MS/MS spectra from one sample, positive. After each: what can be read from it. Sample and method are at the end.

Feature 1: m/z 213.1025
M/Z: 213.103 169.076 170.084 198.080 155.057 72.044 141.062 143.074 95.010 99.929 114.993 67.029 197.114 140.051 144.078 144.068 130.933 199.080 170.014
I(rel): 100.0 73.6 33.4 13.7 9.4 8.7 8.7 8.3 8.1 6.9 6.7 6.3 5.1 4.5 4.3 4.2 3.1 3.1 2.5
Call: Ion C13H13N2O+, likely [M+H]+ of C13H12N2O; structure open. A better scan would help confirm this. Confidence 0.86. RT = 990 s.
Ranked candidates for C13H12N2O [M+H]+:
- 0.35 Harmine, COc1ccc2c(c1)[nH]c1c(C)nccc12
- 0.14 6-Methoxyharman, COc1ccc2[nH]c3c(C)nccc3c2c1
- 0.51 not listed
Peak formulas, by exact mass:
- 213.103 C13H13N2O+ (precursor)
- 198.080 C12H10N2O+•
- 170.084 C11H10N2+•
- 169.076 C11H9N2+ loss of C2H4O
- 72.044 C3H6NO+
- 67.029 C3H3N2+

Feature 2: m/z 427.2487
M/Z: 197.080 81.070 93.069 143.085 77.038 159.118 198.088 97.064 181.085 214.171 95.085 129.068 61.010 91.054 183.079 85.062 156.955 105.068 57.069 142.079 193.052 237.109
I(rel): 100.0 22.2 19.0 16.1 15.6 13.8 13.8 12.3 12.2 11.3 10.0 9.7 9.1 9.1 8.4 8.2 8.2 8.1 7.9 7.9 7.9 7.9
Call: Best ion formula, uncertain: C26H35O5+. RT = 990 s

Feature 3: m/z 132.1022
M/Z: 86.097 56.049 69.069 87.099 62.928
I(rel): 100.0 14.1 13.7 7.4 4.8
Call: Tentatively Isoleucine, CCC(C)C(N)C(=O)O or a related isomer (C6H13NO2, [M+H]+). Confidence 0.56. RT = 990 s.
Ranked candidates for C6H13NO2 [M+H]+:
- 0.56 Isoleucine, CCC(C)C(N)C(=O)O
- 0.44 not listed
Peak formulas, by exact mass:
- 86.097 C5H12N+ loss of CH2O2
- 69.069 C5H9+ loss of CH5NO2
- 56.049 C3H6N+ loss of C3H8O2

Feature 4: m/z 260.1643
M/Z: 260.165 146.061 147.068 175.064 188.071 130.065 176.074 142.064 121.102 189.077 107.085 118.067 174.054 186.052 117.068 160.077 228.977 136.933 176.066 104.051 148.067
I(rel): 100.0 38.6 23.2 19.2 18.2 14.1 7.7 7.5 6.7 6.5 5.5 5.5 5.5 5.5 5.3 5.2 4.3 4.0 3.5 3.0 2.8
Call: Tentatively 2-heptyl-3-hydroxy-4(1H)-Quinolone, CCCCCCCc1nc2ccccc2c(O)c1O (C16H21NO2, [M+H]+). Confidence 0.68. RT = 991 s.
Ranked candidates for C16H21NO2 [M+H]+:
- 0.68 2-heptyl-3-hydroxy-4(1H)-Quinolone, CCCCCCCc1nc2ccccc2c(O)c1O
- 0.32 not listed
Peak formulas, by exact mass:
- 260.165 C16H22NO2+ (precursor)
- 188.071 C11H10NO2+ loss of C5H12
- 175.064 C10H9NO2+•
- 160.077 C10H10NO+
- 147.068 C9H9NO+•
- 146.061 C9H8NO+
- 130.065 C9H8N+
- 121.102 C9H13+
- 107.085 C8H11+

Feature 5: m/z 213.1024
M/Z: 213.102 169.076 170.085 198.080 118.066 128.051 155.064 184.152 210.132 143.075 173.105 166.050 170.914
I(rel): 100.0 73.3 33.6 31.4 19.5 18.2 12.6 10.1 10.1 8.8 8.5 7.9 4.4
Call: The ion is C13H13N2O+. A better scan would help confirm this. RT = 991 s

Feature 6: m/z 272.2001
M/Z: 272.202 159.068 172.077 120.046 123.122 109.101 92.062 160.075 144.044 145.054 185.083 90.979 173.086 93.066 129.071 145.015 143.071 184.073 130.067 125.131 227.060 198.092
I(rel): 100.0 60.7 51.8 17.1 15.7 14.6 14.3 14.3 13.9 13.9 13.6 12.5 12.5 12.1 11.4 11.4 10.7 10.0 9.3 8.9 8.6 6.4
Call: Tentatively 2-Nonylquinolin-4(1h)-One, CCCCCCCCCc1cc(=O)c2ccccc2[nH]1 or a related isomer (C18H25NO, [M+H]+). Confidence 0.53. RT = 992 s.
Ranked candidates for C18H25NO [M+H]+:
- 0.41 2-Nonylquinolin-4(1h)-One, CCCCCCCCCc1cc(=O)c2ccccc2[nH]1
- 0.04 3-methyl-2-octyl-1H-quinolin-4-one, CCCCCCCCc1[nH]c2ccccc2c(=O)c1C
- 0.55 not listed
Peak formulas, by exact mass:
- 272.202 C18H26NO+ (precursor)
- 172.077 C11H10NO+
- 159.068 C10H9NO+•
- 144.044 C9H6NO+
- 129.071 C10H9+
- 120.046 C7H6NO+
- 109.101 C8H13+
- 92.062 C7H8+•

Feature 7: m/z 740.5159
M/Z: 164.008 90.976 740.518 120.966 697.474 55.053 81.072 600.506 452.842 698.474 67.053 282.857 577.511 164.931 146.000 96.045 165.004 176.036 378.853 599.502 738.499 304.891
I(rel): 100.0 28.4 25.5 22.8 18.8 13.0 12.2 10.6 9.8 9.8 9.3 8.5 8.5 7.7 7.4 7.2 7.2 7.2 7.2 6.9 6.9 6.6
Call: Tentatively the lipid PE 34:1 (C39H76NO8P, [M+Na]+). A better scan would help confirm this. Confidence 0.64. RT = 992 s.
Peak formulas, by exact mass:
- 740.518 C39H76NNaO8P+ (precursor)
- 698.474 C36H70NNaO8P+ loss of C3H6
- 599.502 C37H68NaO4+
- 164.008 C2H8NNaO4P+
- 146.000 C4H5NO3P+
- 96.045 C5H6NO+
- 55.053 C4H7+

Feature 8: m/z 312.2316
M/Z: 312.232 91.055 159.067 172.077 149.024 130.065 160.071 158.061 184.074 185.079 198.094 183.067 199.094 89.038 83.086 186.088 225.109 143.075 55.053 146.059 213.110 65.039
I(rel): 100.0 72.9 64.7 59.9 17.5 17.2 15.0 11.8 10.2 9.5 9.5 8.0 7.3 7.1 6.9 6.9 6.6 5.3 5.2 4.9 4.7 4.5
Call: Ion C21H30NO+, likely [M+H]+ of C21H29NO; structure open. A better scan would help confirm this. Confidence 0.82. RT = 993 s.
Peak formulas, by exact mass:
- 312.232 C21H30NO+ (precursor)
- 172.077 C11H10NO+
- 159.067 C10H9NO+•
- 158.061 C10H8NO+
- 146.059 C9H8NO+
- 130.065 C9H8N+
- 91.055 C7H7+
- 89.038 C7H5+
- 83.086 C6H11+
- 65.039 C5H5+
- 55.053 C4H7+

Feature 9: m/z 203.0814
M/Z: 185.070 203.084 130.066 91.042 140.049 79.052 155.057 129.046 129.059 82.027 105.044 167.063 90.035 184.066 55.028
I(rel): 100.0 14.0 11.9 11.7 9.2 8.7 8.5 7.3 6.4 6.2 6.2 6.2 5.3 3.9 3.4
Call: Likely Vasicinone, O=c1c2ccccc2nc2n1CCC2O (C11H10N2O2, [M+H]+). A better scan would help confirm this. Confidence 0.81. RT = 993 s.
Ranked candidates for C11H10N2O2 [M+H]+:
- 0.81 Vasicinone, O=c1c2ccccc2nc2n1CCC2O
- 0.19 not listed
Peak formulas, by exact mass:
- 203.084 C11H11N2O2+ (precursor)
- 185.070 C11H9N2O+ loss of H2O
- 140.049 C10H6N+ loss of CH5NO2
- 130.066 C9H8N+ loss of C2H3NO2
- 129.046 C8H5N2+ loss of C3H6O2
- 91.042 C6H5N+•

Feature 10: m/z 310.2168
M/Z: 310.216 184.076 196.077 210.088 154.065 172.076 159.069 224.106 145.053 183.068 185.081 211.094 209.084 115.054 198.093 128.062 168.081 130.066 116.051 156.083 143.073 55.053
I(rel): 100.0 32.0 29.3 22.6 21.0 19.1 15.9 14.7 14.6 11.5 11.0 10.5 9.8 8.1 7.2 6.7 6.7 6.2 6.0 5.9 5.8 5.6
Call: Low-mass fragments fit 130.066 C9H8N+, 115.054 C9H7+. Often a marker: 130.066 (indole methylene); isomers are possible. No confident formula. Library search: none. RT = 993 s

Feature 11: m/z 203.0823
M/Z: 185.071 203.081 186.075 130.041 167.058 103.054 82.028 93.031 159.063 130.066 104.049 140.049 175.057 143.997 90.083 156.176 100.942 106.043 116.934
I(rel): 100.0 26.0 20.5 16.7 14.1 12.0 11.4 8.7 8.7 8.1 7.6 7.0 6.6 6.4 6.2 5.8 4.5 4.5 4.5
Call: Likely Vasicinone, O=c1c2ccccc2nc2n1CCC2O (C11H10N2O2, [M+H]+). A better scan would help confirm this. Confidence 0.81. RT = 993 s.
Ranked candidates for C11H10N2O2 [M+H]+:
- 0.81 Vasicinone, O=c1c2ccccc2nc2n1CCC2O
- 0.19 not listed
Peak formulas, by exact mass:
- 203.081 C11H11N2O2+ (precursor)
- 185.071 C11H9N2O+ loss of H2O
- 140.049 C10H6N+ loss of CH5NO2
- 130.066 C9H8N+ loss of C2H3NO2
- 130.041 C9H6O+•
- 104.049 C7H6N+ loss of C4H5NO2
- 103.054 C8H7+
- 82.028 C4H4NO+

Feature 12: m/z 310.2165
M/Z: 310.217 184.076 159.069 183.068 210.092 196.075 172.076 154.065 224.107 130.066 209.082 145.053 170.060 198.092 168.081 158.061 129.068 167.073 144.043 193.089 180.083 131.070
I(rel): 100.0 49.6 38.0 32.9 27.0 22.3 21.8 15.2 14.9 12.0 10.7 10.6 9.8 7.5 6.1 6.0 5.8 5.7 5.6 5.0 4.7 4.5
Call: Low-mass fragments fit 130.066 C9H8N+. Often a marker: 130.066 (indole methylene); isomers are possible. No confident formula. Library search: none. RT = 994 s

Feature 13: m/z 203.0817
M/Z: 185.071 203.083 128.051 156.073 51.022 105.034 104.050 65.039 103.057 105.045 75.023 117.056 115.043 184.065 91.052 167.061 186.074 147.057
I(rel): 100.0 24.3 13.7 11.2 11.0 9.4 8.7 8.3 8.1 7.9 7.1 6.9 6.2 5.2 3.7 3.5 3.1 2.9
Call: [M+H]+ of C11H10N2O2; probably Vasicinone, O=c1c2ccccc2nc2n1CCC2O or a near isomer. Confidence 0.82. RT = 994 s.
Ranked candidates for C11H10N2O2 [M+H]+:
- 0.41 Vasicinone, O=c1c2ccccc2nc2n1CCC2O
- 0.59 not listed
Peak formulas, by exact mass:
- 203.083 C11H11N2O2+ (precursor)
- 185.071 C11H9N2O+ loss of H2O
- 105.045 C6H5N2+ loss of C5H6O2
- 105.034 C7H5O+ loss of C4H6N2O
- 104.050 C7H6N+ loss of C4H5NO2
- 65.039 C5H5+

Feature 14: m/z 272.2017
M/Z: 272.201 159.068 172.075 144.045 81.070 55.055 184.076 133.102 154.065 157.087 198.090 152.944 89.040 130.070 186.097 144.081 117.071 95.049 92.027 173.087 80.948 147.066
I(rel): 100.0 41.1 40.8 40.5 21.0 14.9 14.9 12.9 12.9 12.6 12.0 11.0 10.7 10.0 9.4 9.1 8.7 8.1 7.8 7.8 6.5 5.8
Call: Low-mass fragments fit 144.081 C10H10N+, 81.070 C6H9+. No confident formula. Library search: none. RT = 995 s

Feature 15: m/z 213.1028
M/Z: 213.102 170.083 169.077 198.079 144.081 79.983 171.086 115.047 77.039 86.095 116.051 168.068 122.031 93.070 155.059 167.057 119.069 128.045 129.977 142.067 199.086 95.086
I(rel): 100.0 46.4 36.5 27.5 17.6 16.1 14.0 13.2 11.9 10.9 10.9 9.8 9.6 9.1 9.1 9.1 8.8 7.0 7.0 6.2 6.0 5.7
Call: Ion C13H13N2O+, likely [M+H]+ of C13H12N2O; structure open. RT = 998 s

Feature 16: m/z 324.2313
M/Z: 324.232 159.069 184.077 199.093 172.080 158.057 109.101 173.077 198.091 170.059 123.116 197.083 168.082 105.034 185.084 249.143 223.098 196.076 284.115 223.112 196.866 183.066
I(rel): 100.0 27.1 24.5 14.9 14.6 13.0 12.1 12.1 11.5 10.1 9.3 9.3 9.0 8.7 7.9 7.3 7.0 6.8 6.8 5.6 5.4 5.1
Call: Best ion formula, uncertain: C22H30NO+. A better scan would help confirm this. RT = 998 s

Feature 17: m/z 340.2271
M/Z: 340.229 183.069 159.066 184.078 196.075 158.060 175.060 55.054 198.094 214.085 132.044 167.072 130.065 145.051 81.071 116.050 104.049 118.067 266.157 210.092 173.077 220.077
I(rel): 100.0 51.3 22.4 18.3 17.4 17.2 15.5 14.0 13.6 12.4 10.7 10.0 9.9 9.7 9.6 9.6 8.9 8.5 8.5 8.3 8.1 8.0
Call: Best ion formula, uncertain: C22H30NO2+. Confidence 0.84. RT = 998 s.
Ranked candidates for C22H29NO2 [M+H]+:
- 0.19 CC1(C)C(C(=O)c2cn(CC3CCOCC3)c3ccccc23)C1(C)C
- 0.81 not listed
Peak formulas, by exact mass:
- 340.229 C22H30NO2+ (precursor)
- 210.092 C14H12NO+
- 196.075 C13H10NO+
- 183.069 C12H9NO+•
- 167.072 C12H9N+•
- 158.060 C10H8NO+
- 132.044 C8H6NO+
- 130.065 C9H8N+
- 116.050 C8H6N+
- 104.049 C7H6N+
- 81.071 C6H9+
- 55.054 C4H7+

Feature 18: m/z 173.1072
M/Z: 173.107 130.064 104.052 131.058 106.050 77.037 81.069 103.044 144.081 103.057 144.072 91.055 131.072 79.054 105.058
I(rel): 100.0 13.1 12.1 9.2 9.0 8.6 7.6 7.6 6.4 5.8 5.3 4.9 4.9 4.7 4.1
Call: Best ion formula, uncertain: C11H13N2+. RT = 1000 s

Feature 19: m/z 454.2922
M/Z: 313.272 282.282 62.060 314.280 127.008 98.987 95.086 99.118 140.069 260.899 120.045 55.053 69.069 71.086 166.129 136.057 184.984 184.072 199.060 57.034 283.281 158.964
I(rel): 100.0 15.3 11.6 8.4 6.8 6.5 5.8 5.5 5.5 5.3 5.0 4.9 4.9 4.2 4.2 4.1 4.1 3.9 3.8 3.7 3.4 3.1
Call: The ion is C21H45NO7P+. RT = 1000 s

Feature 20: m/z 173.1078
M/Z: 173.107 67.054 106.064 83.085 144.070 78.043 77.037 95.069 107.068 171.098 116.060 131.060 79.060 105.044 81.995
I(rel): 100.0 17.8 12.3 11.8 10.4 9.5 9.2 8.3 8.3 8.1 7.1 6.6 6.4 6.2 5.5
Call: The ion is C11H13N2+. A better scan would help confirm this. RT = 1000 s

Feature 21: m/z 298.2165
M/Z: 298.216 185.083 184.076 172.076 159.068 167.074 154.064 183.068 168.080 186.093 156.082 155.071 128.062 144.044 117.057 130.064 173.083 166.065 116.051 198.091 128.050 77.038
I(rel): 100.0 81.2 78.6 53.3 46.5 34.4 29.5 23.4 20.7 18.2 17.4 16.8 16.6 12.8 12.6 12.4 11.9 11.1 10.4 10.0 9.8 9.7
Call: Candidate ion formulas, none certain: C20H28NO+, score 0.76. The first would be C20H27NO as [M+H]+. If C20H28NO+: main product ions: 198.091 C13H12NO+, 184.076 C12H10NO+, 172.076 C11H10NO+, 168.080 C12H10N+, 156.082 C11H10N+, 144.044 C9H6NO+, 128.050 C9H6N+, 77.038 C6H5+. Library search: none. RT = 1000 s

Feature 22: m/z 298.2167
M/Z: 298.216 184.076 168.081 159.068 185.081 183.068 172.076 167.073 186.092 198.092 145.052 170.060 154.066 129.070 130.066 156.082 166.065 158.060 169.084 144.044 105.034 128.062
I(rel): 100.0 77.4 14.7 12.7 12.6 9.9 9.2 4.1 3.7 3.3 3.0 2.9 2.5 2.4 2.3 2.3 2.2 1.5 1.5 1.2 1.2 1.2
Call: Candidate ion formulas, none certain: C20H28NO+, score 0.85. The first would be C20H27NO as [M+H]+. If C20H28NO+: peaks explained: 198.092 C13H12NO+, 186.092 C12H12NO+, 184.076 C12H10NO+, 172.076 C11H10NO+, 168.081 C12H10N+. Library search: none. RT = 1001 s

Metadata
Species: Pseudomonas aeruginosa
Mass spectrometer: timsTOF Pro
Method: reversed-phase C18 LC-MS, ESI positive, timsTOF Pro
Strain: isolate Psae1837
Time: grown to OD600 about 2
Medium: LB medium
Extract: methanol
Material: bacterial cell pellet
Project: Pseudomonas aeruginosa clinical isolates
Keywords: Pseudomonas aeruginosa
Accession: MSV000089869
